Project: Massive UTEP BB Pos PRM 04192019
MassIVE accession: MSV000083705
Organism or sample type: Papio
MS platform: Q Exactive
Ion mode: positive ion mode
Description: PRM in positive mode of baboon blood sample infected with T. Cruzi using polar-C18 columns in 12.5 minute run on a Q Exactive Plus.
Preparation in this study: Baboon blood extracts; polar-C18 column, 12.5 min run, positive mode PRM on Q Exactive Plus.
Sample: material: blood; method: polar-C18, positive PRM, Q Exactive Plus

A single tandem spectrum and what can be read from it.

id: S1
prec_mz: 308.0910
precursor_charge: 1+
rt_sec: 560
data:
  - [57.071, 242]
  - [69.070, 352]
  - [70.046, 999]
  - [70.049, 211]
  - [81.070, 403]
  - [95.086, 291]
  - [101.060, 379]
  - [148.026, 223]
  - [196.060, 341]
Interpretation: Tentative composition C18H14NO4+. This scan alone may not settle the call.
